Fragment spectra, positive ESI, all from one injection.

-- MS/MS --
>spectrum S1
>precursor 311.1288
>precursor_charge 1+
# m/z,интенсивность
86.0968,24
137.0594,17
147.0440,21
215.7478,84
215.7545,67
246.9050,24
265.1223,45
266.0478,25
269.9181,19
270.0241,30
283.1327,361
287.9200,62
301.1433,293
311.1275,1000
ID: Ion formula probably C19H19O4+. Eluted at 6.3 min.

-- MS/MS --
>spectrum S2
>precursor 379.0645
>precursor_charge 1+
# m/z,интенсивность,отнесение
147.0439,198,C9H7O2+
169.0258,189,C9H6NaO2+
215.0160,32,
233.0266,1000,C6H10NaO8+
249.1571,116,
379.0631,152,precursor
ID: [M+Na]+ of C15H16O10; best candidate, uncertain: Coumaroyl + C6H9O8, O=C(C=Cc1ccc(O)cc1)OC(C(=O)O)C(O)C(O)C(O)C(=O)O. This scan alone may not settle the call. Eluted at 6.3 min.
Structure candidates for C15H16O10 [M+Na]+, most likely first: Coumaroyl + C6H9O8, O=C(C=Cc1ccc(O)cc1)OC(C(=O)O)C(O)C(O)C(O)C(=O)O (59%) | something else (41%)

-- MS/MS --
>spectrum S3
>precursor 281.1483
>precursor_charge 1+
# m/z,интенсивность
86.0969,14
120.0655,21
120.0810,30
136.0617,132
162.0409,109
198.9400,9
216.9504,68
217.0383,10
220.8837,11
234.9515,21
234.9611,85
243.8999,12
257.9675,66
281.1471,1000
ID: By mass alone: 120.0810 C8H10N+, 120.0655 C4H10NO3+, 86.0969 C5H12N+. Eluted at 6.4 min.

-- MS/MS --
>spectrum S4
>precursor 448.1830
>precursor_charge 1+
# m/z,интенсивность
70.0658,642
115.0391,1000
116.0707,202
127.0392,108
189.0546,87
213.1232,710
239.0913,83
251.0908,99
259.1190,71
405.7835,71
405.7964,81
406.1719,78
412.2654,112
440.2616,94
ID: By mass alone: 127.0392 C6H7O3+, 116.0707 C5H10NO2+, 115.0391 C5H7O3+, 70.0658 C4H8N+. Eluted at 6.3 min.

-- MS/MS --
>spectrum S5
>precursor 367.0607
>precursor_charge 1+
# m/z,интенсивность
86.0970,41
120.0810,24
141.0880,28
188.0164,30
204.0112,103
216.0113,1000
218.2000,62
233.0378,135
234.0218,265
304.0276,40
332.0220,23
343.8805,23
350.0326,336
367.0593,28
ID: Candidate ion formulas, none certain: C15H15N2O7S+ (score 0.64, explains 82%); C9H16N2NaO12+ (score 0.20, explains 85%). Assuming C15H15N2O7S+: fragments: 350.0326 C15H12NO7S+, 234.0218 C11H8NO3S+, 233.0378 C11H9N2O2S+, 216.0113 C11H6NO2S+, 204.0112 C10H6NO2S+. Eluted at 6.4 min.

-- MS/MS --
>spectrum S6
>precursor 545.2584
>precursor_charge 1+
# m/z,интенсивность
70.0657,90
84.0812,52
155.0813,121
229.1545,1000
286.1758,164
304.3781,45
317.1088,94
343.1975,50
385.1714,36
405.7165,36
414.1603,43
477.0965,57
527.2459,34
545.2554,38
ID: By mass alone: 84.0812 C5H10N+, 70.0657 C4H8N+. Eluted at 6.4 min.

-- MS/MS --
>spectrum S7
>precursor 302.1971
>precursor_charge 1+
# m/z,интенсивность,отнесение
62.0607,26,C2H8NO+
70.0657,37,C4H8N+
86.0969,42,C5H12N+
102.0916,529,C5H12NO+
123.1169,212,C9H15+
129.1022,24,
157.1332,33,
184.1695,37,C11H22NO+
194.9405,24,
217.8602,57,
217.8660,36,
237.9084,44,
257.0588,43,
302.1960,1000,precursor
ID: [M+H]+ of C15H27NO5; best candidate, uncertain: CC1(C)CC(OC(=O)CCC(=O)O)CC(C)(C)N1CCO. This scan alone may not settle the call. Eluted at 6.4 min.
Structure candidates for C15H27NO5 [M+H]+, most likely first: CC1(C)CC(OC(=O)CCC(=O)O)CC(C)(C)N1CCO (57%) | CC1(C)CC(O)CC(C)(C)N1CCOC(=O)CCC(=O)O (4%) | CCON1C(C)(C)CC(OC(=O)CCC(=O)O)CC1(C)C (3%) | CC(O)N1C(C)(C)CC(OC(=O)CCC(=O)O)CC1(C)C (3%) | something else (33%)

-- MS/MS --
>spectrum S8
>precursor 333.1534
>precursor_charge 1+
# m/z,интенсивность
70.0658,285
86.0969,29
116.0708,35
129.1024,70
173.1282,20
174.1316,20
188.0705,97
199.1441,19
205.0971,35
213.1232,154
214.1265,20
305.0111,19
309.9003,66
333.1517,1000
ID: By mass alone: 129.1024 C6H13N2O+, 116.0708 C5H10NO2+, 86.0969 C5H12N+, 70.0658 C4H8N+. Eluted at 6.5 min.

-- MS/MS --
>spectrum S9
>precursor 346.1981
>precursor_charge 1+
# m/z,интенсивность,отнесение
72.0814,69,C4H10N+
85.0289,27,
86.0969,113,C5H12N+
102.0916,39,
107.0493,82,C7H7O+
131.0491,32,
132.1019,68,C6H14NO2+
145.0492,29,
149.0596,219,C9H9O2+
169.0969,34,
187.1076,1000,C8H15N2O3+
201.1232,74,C9H17N2O3+
215.1025,182,C9H15N2O4+
229.1179,31,
ID: Tentatively Asp-Val-Leu, CC(C)CC(NC(=O)C(NC(=O)C(N)CC(=O)O)C(C)C)C(=O)O or a related isomer (C15H27N3O6, [M+H]+). Class: Polypeptides. Eluted at 6.7 min.
Structure candidates for C15H27N3O6 [M+H]+, most likely first: Asp-Val-Leu, CC(C)CC(NC(=O)C(NC(=O)C(N)CC(=O)O)C(C)C)C(=O)O (29%) | Asp-Val-Ile, CCC(C)C(NC(=O)C(NC(=O)C(N)CC(=O)O)C(C)C)C(=O)O (12%) | something else (59%)

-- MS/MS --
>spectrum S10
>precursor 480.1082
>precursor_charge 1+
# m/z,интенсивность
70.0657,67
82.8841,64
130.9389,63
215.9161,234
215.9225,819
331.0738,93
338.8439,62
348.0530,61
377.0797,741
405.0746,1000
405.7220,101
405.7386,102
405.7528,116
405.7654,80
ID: Mass differences fit C2H5NO2 to 405.0746. By mass alone: 70.0657 C4H8N+. Eluted at 6.6 min.

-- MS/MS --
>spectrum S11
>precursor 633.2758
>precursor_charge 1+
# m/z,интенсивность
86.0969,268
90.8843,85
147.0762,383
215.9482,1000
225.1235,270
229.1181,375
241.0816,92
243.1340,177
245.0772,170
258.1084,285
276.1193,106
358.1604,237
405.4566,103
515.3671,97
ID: By mass alone: 147.0762 C5H11N2O3+, 86.0969 C5H12N+. Eluted at 6.5 min.

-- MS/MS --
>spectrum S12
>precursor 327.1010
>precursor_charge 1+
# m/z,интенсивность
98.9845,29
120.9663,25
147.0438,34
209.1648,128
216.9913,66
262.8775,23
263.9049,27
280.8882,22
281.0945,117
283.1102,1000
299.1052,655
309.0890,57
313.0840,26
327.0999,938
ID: Candidate ion formulas, none certain: C16H20ClO5+ (score 0.11, explains 68%). Mass differences fit CO to 299.1052, CO2 to 283.1102, CH2O2 to 281.0945. Eluted at 6.3 min.

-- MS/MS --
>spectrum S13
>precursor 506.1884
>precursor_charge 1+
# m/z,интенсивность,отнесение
79.9114,101,
84.9447,86,
85.0289,323,C4H5O2+
122.0740,100,
145.0494,404,C6H9O4+
147.0440,614,C9H7O2+
163.0600,125,C6H11O5+
165.0545,1000,C9H9O3+
217.8568,99,
298.7414,84,
304.3650,156,
434.9105,88,
451.7688,88,
454.2847,107,
ID: C21H32NO13+; most likely C21H28O13 as [M+NH4]+. No structure assigned. Eluted at 6.6 min.

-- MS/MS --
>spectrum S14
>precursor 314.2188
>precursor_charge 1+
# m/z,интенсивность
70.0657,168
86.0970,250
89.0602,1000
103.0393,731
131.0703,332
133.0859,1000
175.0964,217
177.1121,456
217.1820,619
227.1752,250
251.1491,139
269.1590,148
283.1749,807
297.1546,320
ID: By mass alone: 103.0393 C4H7O3+, 89.0602 C4H9O2+, 86.0970 C5H12N+, 70.0657 C4H8N+. Eluted at 6.6 min.

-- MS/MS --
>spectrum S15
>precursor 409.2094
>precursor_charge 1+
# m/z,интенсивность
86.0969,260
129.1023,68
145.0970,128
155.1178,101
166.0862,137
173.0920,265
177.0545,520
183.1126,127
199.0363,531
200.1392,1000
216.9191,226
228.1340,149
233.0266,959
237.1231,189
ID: By mass alone: 173.0920 C7H13N2O3+, 145.0970 C6H13N2O2+, 86.0969 C5H12N+. Eluted at 6.4 min.

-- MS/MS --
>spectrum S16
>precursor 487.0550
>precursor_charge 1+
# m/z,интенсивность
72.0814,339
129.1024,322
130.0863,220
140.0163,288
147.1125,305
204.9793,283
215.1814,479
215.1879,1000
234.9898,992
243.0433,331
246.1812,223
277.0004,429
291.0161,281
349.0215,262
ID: By mass alone: 147.1125 C6H15N2O2+, 129.1024 C6H13N2O+, 72.0814 C4H10N+. Eluted at 6.4 min.

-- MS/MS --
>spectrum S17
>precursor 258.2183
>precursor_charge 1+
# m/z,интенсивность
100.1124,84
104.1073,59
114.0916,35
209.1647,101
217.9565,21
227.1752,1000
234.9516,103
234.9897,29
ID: Candidate ion formulas, none certain: C13H28N3O2+ (score 0.50, explains 65%). Mass differences fit CH5N to 227.1752. By mass alone: 104.1073 C5H14NO+, 100.1124 C6H14N+. Eluted at 6.3 min.

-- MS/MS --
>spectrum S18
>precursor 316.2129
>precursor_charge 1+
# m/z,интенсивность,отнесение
72.0814,122,C4H10N+
86.0969,97,C5H12N+
87.0445,74,C4H7O2+
89.1078,147,
116.0708,128,C5H10NO2+
116.1072,606,C6H14NO+
123.1169,237,C9H15+
171.1491,175,
173.1282,90,
184.1694,75,C11H22NO+
227.1752,63,
249.1570,72,
284.1603,70,
316.2117,1000,precursor
ID: C16H30NO5+; most likely C16H29NO5 as [M+H]+. No structure assigned. This scan alone may not settle the call. Eluted at 6.3 min.

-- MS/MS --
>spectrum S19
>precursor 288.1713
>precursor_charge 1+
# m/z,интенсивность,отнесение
72.0814,53,C4H10N+
86.0969,97,C5H12N+
90.9771,98,
129.1023,97,C6H13N2O+
143.1178,32,
156.1131,28,
175.1188,155,
201.1022,90,C12H13N2O+ loss of C4H9NO
220.9342,43,
226.1438,62,
237.9081,28,
243.1127,1000,C14H15N2O2+ loss of C2H7N
261.1232,53,
271.1760,62,
ID: C16H22N3O2+; most likely C16H21N3O2 as [M+H]+. No structure assigned. Eluted at 6.6 min.
Structure candidates for C16H21N3O2 [M+H]+, most likely first: Zolmitriptan, CN(C)CCc1c[nH]c2ccc(CC3COC(=O)N3)cc12 (26%) | something else (74%)

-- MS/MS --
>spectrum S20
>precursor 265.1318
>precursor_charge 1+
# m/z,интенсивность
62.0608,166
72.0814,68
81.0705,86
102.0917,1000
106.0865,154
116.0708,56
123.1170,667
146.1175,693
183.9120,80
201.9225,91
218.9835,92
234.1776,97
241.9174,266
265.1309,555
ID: By mass alone: 123.1170 C9H15+, 116.0708 C5H10NO2+, 106.0865 C4H12NO2+, 102.0917 C5H12NO+, 81.0705 C6H9+, 72.0814 C4H10N+, 62.0608 C2H8NO+. Eluted at 6.6 min.

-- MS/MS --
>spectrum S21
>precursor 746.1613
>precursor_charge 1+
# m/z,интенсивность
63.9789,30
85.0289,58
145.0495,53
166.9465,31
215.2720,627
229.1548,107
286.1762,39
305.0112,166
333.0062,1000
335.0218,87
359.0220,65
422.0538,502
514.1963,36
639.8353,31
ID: Mass differences fit C12H20O10 to 422.0538. By mass alone: 85.0289 C4H5O2+. Eluted at 6.6 min.

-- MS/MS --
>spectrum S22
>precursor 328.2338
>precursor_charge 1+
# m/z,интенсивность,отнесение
72.0814,78,
86.0970,113,
89.0602,646,C4H9O2+
103.0394,100,C4H7O3+
116.0709,344,
133.0860,874,C6H13O3+
136.0757,87,
177.1121,325,C8H17O4+
185.1648,184,
213.1594,74,
263.9048,103,
264.8729,136,
282.8831,81,
283.1751,1000,C12H27O7+ loss of C2H7N
ID: Ion formula probably C14H34NO7+. Eluted at 6.6 min.

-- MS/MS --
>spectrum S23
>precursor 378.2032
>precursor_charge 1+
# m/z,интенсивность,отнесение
70.0658,263,C4H8N+
86.0969,57,C5H12N+
136.0757,167,C8H10NO+
147.0439,54,C9H7O2+
201.1232,78,C9H17N2O3+
215.1389,1000,C10H19N2O3+
224.1756,63,C12H22N3O+
231.0973,54,C9H15N2O5+
233.0267,163,
233.1281,187,C13H17N2O2+
261.1233,129,C14H17N2O3+
275.9924,38,
335.0863,178,
378.2011,110,precursor
ID: [M+H]+ of C19H27N3O5; probably Tyr-Pro-Val, CC(C)C(NC(=O)C1CCCN1C(=O)C(N)Cc1ccc(O)cc1)C(=O)O or a near isomer. Eluted at 6.6 min.
Structure candidates for C19H27N3O5 [M+H]+, most likely first: Tyr-Pro-Val, CC(C)C(NC(=O)C1CCCN1C(=O)C(N)Cc1ccc(O)cc1)C(=O)O (71%) | Pro-Tyr-Val, CC(C)C(NC(=O)C(Cc1ccc(O)cc1)NC(=O)C1CCCN1)C(=O)O (5%) | something else (24%)

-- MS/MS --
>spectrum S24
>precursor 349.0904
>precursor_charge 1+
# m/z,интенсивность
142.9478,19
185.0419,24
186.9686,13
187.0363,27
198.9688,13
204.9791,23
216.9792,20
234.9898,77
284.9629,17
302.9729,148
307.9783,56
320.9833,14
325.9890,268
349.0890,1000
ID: Composition C15H18NaO8+; not identified further. Another ion of the same compound would help confirm this. Eluted at 6.4 min.

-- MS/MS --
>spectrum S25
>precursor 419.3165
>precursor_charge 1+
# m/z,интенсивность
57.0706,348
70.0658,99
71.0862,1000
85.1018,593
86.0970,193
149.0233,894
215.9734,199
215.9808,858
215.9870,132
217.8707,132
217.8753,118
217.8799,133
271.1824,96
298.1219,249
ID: By mass alone: 86.0970 C5H12N+, 85.1018 C6H13+, 71.0862 C5H11+, 70.0658 C4H8N+, 57.0706 C4H9+. Eluted at 6.6 min.

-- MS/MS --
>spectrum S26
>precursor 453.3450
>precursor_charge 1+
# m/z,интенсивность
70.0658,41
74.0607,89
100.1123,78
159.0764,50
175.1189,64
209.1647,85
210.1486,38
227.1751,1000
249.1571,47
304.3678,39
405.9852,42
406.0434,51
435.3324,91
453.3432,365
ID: Possibly a dimer of the ion at 227.1751. Candidate ion formulas, none certain: C24H45N4O4+ (score 0.66, explains 74%). The first would be C24H44N4O4 as [M+H]+. Assuming C24H45N4O4+: fragments: 435.3324 C24H43N4O3+, 249.1571 C9H21N4O4+, 227.1751 C12H23N2O2+, 209.1647 C12H21N2O+, 175.1189 C6H15N4O2+, 159.0764 C6H11N2O3+, 100.1123 C6H14N+, 74.0607 C3H8NO+, 70.0658 C4H8N+. Eluted at 6.4 min.

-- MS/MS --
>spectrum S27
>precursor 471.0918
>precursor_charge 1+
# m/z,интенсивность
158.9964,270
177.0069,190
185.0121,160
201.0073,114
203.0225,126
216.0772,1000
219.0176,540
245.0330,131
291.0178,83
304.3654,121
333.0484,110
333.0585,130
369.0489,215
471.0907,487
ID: Ion formula probably C18H24KO12+. Another ion of the same compound would help confirm this. Eluted at 6.4 min.

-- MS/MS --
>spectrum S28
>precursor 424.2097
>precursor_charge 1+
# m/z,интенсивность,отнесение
86.0969,596,C5H12N+
87.1003,107,
102.0553,105,C4H8NO2+
102.0916,234,C5H12NO+
131.1179,156,C6H15N2O+
136.0756,212,C8H10NO+
165.0548,221,C9H9O3+
182.0811,738,C9H12NO3+
197.1282,381,C10H17N2O2+
215.1389,1000,C10H19N2O3+
217.8626,433,
225.1234,112,C11H17N2O3+
242.1500,92,C11H20N3O3+
243.1340,176,C11H19N2O4+
ID: Tentatively Glu-Leu-Tyr, CC(C)CC(NC(=O)C(N)CCC(=O)O)C(=O)NC(Cc1ccc(O)cc1)C(=O)O or a related isomer (C20H29N3O7, [M+H]+). Class: Polypeptides. Eluted at 6.5 min.
Structure candidates for C20H29N3O7 [M+H]+, most likely first: Glu-Leu-Tyr, CC(C)CC(NC(=O)C(N)CCC(=O)O)C(=O)NC(Cc1ccc(O)cc1)C(=O)O (7%) | Glu-Ile-Tyr, CCC(C)C(NC(=O)C(N)CCC(=O)O)C(=O)NC(Cc1ccc(O)cc1)C(=O)O (5%) | something else (88%)

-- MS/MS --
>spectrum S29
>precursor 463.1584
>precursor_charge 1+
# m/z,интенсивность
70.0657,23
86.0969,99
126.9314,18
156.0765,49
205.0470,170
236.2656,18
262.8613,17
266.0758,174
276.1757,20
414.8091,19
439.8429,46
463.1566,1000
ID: By mass alone: 156.0765 C6H10N3O2+, 86.0969 C5H12N+, 70.0657 C4H8N+. Eluted at 6.7 min.

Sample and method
Sample origin: Euploea core
Mass spectrometer: Q Exactive
Study design: Untargeted metabolomics of a gut segment (midgut, MG1) from the butterfly Euploea core.
Dataset: Euploeacore ECMG1gutsegment untargeted mzxml
MassIVE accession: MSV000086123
